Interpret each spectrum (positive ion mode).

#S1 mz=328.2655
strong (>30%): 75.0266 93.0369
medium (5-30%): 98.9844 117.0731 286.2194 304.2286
Ranked ion formulas (unconfirmed): C19H38NOS+, score 0.41. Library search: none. It comes off at 12.0 min.

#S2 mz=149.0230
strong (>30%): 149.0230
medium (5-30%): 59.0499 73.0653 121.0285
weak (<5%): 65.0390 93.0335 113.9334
Composition C8H5O3+; not identified further. It comes off at 12.0 min.

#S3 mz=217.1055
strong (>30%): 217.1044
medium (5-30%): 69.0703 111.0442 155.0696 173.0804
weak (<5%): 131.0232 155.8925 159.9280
Low-mass fragments fit 111.0442 C6H7O2+, 69.0703 C5H9+. Ranked ion formulas (unconfirmed): C10H17O5+, score 0.41. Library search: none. It comes off at 11.7 min.

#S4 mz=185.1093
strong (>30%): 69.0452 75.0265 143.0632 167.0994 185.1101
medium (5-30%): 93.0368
Losses from the precursor: H2O to 167.0994, C3H6 to 143.0632. Low-mass fragments fit 69.0452 C3H5N2+. Formula: undetermined. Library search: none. It comes off at 11.6 min.

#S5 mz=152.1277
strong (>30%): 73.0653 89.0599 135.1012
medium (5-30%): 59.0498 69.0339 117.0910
[M+NH4]+ of C6H14O3, probably 2-(2-Ethoxyethoxy)ethanol, CCOCCOCCO. Confidence 0.81. It comes off at 11.9 min.
Chance of each structure for C6H14O3 [M+NH4]+: 2-(2-Ethoxyethoxy)ethanol, CCOCCOCCO: 0.81; not listed: 0.19
Fragment ions: m/z 59.0498 C3H7O+ (C3H11NO2 lost); m/z 69.0339 C4H5O+ (C2H13NO2 lost); m/z 73.0653 C4H9O+ (C2H9NO2 lost); m/z 89.0599 C4H9O2+ (C2H9NO lost); m/z 117.0910 C6H13O2+ (H2O + NH3 lost); m/z 135.1012 C6H15O3+ (NH3 lost)

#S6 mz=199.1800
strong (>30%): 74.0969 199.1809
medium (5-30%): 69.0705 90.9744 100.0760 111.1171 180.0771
Likely formula C11H22N2O ([M+H]+, ion C11H23N2O+). Class: Organic carbonic acids and derivatives. Confidence 0.90. It comes off at 11.8 min.
Chance of each structure for C11H22N2O [M+H]+: 3-cyclohexyl-1,1-diethylurea, CCN(CC)C(=O)NC1CCCCC1: 0.22; not listed: 0.78
Fragment ions: m/z 69.0705 C5H9+; m/z 74.0969 C4H12N+; m/z 100.0760 C5H10NO+ (C6H13N lost); m/z 111.1171 C8H15+ (C3H8N2O lost); m/z 199.1809 precursor

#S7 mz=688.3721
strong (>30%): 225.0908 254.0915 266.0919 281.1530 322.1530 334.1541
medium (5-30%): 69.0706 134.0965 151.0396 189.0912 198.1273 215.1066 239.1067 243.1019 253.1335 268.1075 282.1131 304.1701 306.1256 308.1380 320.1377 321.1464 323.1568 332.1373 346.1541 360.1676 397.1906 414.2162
[M+H]+ of C43H49N3O5; a weak lead is C=CC(C)(C)c1[nH]c2cc(CC=C(C)C)ccc2c1C=C1NC(=O)C2(CC(C=Cc3c(O)cc(CC=C(C)C)c(O)c3C=O)C=CC2C)NC1=O or something close to it. Class: Prenol lipids. Confidence 0.50. It comes off at 11.6 min.
Chance of each structure for C43H49N3O5 [M+H]+: C=CC(C)(C)c1[nH]c2cc(CC=C(C)C)ccc2c1C=C1NC(=O)C2(CC(C=Cc3c(O)cc(CC=C(C)C)c(O)c3C=O)C=CC2C)NC1=O: 0.21; Cryptoechinuline B, C=CC(C)(C)c1[nH]c2cc(CC=C(C)C)ccc2c1C=C1NC(=O)C2(CC(C)C=CC2C=Cc2c(O)cc(CC=C(C)C)c(O)c2C=O)NC1=O: 0.16; not listed: 0.63
Fragment ions: m/z 69.0706 C5H9+; m/z 134.0965 C9H12N+; m/z 151.0396 C8H7O3+; m/z 189.0912 C12H13O2+; m/z 198.1273 C14H16N+; m/z 215.1066 C14H15O2+; m/z 225.0908 C15H13O2+; m/z 239.1067 C16H15O2+; m/z 243.1019 C15H15O3+; m/z 253.1335 C16H17N2O+; m/z 254.0915 C14H12N3O2+; m/z 266.0919 C15H12N3O2+; m/z 268.1075 C15H14N3O2+; m/z 281.1530 C19H21O2+; m/z 282.1131 C17H16NO3+; m/z 304.1701 C21H22NO+; m/z 308.1380 C18H18N3O2+; m/z 320.1377 C16H20N2O5+•; m/z 321.1464 C19H19N3O2+•; m/z 322.1530 C16H22N2O5+•; m/z 334.1541 C20H20N3O2+; m/z 346.1541 C21H20N3O2+; m/z 397.1906 C26H25N2O2+; m/z 414.2162 C26H28N3O2+

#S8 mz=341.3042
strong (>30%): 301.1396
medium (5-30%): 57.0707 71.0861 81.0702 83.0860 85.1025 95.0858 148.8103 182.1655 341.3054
Composition C21H41O3+; not identified further. Some main peaks are unassigned, so the spectrum may be mixed. It comes off at 12.0 min.

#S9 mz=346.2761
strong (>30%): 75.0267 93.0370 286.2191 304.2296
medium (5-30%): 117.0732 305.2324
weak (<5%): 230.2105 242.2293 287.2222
Losses from the precursor: C3H6 to 304.2296. Ranked ion formulas (unconfirmed): C19H40NO2S+, score 0.23. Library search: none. It comes off at 12.0 min.

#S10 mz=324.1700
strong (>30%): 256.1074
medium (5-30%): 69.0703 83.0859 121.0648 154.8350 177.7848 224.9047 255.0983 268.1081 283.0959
[M+H]+ of C19H21N3O2, probably neoechinulin A, C=CC(C)(C)c1[nH]c2ccccc2c1C=C1NC(=O)C(C)NC1=O. Class: Carboxylic acids and derivatives. Confidence 0.89. It comes off at 11.7 min.
Chance of each structure for C19H21N3O2 [M+H]+: neoechinulin A, C=CC(C)(C)c1[nH]c2ccccc2c1C=C1NC(=O)C(C)NC1=O: 0.89; not listed: 0.11
Fragment ions: m/z 69.0703 C5H9+; m/z 83.0859 C6H11+; m/z 121.0648 C8H9O+; m/z 256.1074 C14H14N3O2+ (C5H8 lost); m/z 268.1081 C15H14N3O2+ (C4H8 lost)

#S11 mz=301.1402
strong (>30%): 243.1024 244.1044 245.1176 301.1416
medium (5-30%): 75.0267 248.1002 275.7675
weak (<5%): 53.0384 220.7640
Tentative composition C16H22NaO4+. Some main peaks are unassigned, so the spectrum may be mixed. It comes off at 12.1 min.

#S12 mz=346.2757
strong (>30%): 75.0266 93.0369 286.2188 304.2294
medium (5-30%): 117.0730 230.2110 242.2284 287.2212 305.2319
Losses from the precursor: C3H6 to 304.2294. Ranked ion formulas (unconfirmed): C19H40NO2S+, score 0.12. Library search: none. It comes off at 11.9 min.

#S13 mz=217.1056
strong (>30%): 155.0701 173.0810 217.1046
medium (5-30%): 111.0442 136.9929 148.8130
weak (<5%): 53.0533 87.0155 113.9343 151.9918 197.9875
Low-mass fragments fit 155.0701 C8H11O3+, 111.0442 C6H7O2+. Ranked ion formulas (unconfirmed): C10H17O5+, score 0.20. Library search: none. It comes off at 11.8 min.

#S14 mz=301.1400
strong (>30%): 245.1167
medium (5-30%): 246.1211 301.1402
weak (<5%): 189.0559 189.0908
Tentative composition C16H22NaO4+. Confidence 0.78. It comes off at 11.7 min.
Chance of each structure for C16H22O4 [M+Na]+: (2-propanoyloxyphenyl) 2-methylhexanoate, CCCCC(C)C(=O)Oc1ccccc1OC(=O)CC: 0.14; Dibutyl phthalate, CCCCOC(=O)c1ccccc1C(=O)OCCCC: 0.08; (2-propanoyloxyphenyl) 5-methylhexanoate, CCC(=O)Oc1ccccc1OC(=O)CCCC(C)C: 0.06; not listed: 0.72
Fragment ions: m/z 189.0908 C12H13O2+; m/z 245.1167 C15H17O3+ (CH5NaO lost); m/z 301.1402 precursor

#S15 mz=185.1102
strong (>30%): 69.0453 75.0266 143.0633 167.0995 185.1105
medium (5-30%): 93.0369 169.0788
Losses from the precursor: H2O to 167.0995, C3H6 to 143.0633. Low-mass fragments fit 69.0453 C3H5N2+. Formula: undetermined. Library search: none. It comes off at 12.0 min.

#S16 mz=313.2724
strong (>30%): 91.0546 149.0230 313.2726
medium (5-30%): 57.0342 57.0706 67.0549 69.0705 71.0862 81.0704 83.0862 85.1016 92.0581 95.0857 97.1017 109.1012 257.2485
A weak lead: MG 16:0, C19H38O4, [M+H-H2O]+. Confidence 0.56. It comes off at 11.6 min.
Fragment ions: m/z 57.0342 C3H5O+; m/z 57.0706 C4H9+; m/z 67.0549 C5H7+; m/z 69.0705 C5H9+; m/z 71.0862 C5H11+; m/z 81.0704 C6H9+; m/z 83.0862 C6H11+; m/z 85.1016 C6H13+; m/z 91.0546 C7H7+; m/z 95.0857 C7H11+; m/z 97.1017 C7H13+; m/z 109.1012 C8H13+; m/z 257.2485 C16H33O2+ (C3H4O lost); m/z 313.2726 precursor

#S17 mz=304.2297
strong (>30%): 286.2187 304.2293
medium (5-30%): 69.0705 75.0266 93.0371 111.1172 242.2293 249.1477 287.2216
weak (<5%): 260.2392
Low-mass fragments fit 111.1172 C8H15+, 69.0705 C5H9+. Ranked ion formulas (unconfirmed): C16H34NO2S+, score 0.46. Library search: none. It comes off at 12.0 min.

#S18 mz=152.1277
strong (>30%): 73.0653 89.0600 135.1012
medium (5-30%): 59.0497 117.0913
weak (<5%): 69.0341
[M+NH4]+ of C6H14O3, probably 2-(2-Ethoxyethoxy)ethanol, CCOCCOCCO. Confidence 0.81. It comes off at 12.1 min.
Chance of each structure for C6H14O3 [M+NH4]+: 2-(2-Ethoxyethoxy)ethanol, CCOCCOCCO: 0.81; not listed: 0.19
Fragment ions: m/z 59.0497 C3H7O+ (C3H11NO2 lost); m/z 69.0341 C4H5O+ (C2H13NO2 lost); m/z 73.0653 C4H9O+ (C2H9NO2 lost); m/z 89.0600 C4H9O2+ (C2H9NO lost); m/z 117.0913 C6H13O2+ (H2O + NH3 lost); m/z 135.1012 C6H15O3+ (NH3 lost)

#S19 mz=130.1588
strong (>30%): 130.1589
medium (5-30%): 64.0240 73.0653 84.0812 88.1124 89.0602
Composition C8H20N+; not identified further. It comes off at 12.0 min.

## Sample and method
The study covers: Bacteria, Fungi
Mass spectrometer: Q Exactive Plus
Preparation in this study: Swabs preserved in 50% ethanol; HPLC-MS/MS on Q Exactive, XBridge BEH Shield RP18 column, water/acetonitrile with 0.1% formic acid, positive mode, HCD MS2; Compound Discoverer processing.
Material: building material coupon swab
Setting: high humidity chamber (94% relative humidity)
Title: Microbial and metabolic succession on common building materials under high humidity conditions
Keywords: metabolomics, built environment
